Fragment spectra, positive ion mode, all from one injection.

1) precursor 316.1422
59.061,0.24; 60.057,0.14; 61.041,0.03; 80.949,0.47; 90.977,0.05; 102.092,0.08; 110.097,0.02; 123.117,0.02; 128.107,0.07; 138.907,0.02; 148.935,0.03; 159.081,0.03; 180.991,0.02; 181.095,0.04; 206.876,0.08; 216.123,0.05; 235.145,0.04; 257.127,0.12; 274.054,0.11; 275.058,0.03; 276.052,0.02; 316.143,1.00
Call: Ion formula C18H19N3NaO+; adduct and structure open. Another ion of the same compound would help confirm this. It comes off at 47 s.

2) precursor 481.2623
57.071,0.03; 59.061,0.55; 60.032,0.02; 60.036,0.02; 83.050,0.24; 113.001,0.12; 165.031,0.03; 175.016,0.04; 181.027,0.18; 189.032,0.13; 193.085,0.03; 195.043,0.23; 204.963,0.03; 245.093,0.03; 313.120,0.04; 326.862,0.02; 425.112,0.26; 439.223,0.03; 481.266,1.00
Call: Ion formula probably C20H42NaO11+. Another ion of the same compound would help confirm this. (p = 0.55). It comes off at 51 s.
Peak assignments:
- m/z 57.071 C4H9+
- m/z 83.050 C5H7O+
- m/z 481.266 C20H42NaO11+ precursor

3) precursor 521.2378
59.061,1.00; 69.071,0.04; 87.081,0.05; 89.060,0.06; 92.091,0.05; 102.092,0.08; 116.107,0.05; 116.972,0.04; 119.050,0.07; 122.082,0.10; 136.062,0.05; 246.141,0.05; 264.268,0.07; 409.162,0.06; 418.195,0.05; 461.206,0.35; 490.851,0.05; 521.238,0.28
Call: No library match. No formula scored well. Small ions: 122.082 C4H12NO3+, 116.107 C6H14NO+, 102.092 C5H12NO+, 89.060 C4H9O2+, 87.081 C5H11O+, 59.061 C2H7N2+. It comes off at 53 s.

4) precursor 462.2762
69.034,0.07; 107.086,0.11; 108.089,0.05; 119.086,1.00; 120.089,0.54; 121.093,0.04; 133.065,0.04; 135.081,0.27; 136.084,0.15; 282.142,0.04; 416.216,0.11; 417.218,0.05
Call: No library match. Candidate ion formulas, none certain: C28H36N3O3+ 0.45. Small ions: 119.086 C9H11+, 107.086 C8H11+, 69.034 C4H5O+. It comes off at 62 s.

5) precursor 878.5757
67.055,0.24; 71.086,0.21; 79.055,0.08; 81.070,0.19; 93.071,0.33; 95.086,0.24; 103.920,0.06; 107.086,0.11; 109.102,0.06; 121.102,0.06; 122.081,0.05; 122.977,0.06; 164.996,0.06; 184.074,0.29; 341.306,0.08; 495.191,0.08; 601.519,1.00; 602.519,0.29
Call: Ion formula probably C45H85NO13P+. (p = 0.58). It comes off at 433 s.
Peak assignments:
- m/z 67.055 C5H7+
- m/z 71.086 C5H11+
- m/z 79.055 C6H7+
- m/z 81.070 C6H9+
- m/z 93.071 C7H9+
- m/z 95.086 C7H11+
- m/z 107.086 C8H11+
- m/z 109.102 C8H13+
- m/z 121.102 C9H13+
- m/z 164.996 C4H6O5P+
- m/z 184.074 C5H15NO4P+
- m/z 341.306 C21H41O3+
- m/z 601.519 C39H69O4+
- m/z 602.519 C38H68NO4+

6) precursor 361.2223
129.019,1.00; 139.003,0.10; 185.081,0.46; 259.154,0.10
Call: Likely Tributyl citrate, CCCCOC(=O)CC(O)(CC(=O)OCCCC)C(=O)OCCCC or a close isomer (C18H32O7, [M+H]+). Likely class: Carboxylic acids and derivatives. (p = 0.90). It comes off at 476 s.
Peak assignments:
- m/z 129.019 C5H5O4+
- m/z 185.081 C9H13O4+ (loss of C9H20O3)
Chance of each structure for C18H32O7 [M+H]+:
- Tributyl citrate, CCCCOC(=O)CC(O)(CC(=O)OCCCC)C(=O)OCCCC 0.40
- tris(2-methylpropyl) 2-hydroxypropane-1,2,3-tricarboxylate, CC(C)COC(=O)CC(O)(CC(=O)OCC(C)C)C(=O)OCC(C)C 0.05
- something else 0.55

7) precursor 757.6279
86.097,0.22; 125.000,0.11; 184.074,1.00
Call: Likely formula C43H85N2O6P ([M+H]+, ion C43H86N2O6P+). Likely class: Sphingolipids. (p = 0.88). It comes off at 554 s.
Peak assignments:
- m/z 86.097 C5H12N+
- m/z 125.000 C2H6O4P+
- m/z 184.074 C5H15NO4P+

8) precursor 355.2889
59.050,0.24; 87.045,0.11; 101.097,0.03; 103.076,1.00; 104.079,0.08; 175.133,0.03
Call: Likely formula C17H36O6 ([M+NH4]+, ion C17H40NO6+). What was isolated is the M+1 isotope of that ion. (p = 0.84). It comes off at 732 s.

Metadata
Source: Homo sapiens
Study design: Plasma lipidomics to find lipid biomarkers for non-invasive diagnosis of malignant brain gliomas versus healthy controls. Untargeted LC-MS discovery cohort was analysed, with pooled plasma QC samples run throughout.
Extract: chloroform/methanol (2:1)
Method: positive mode (ESI+)
Material: plasma
Title: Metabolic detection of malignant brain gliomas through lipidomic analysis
Tags: Malignant brain gliomas, Lipidomics
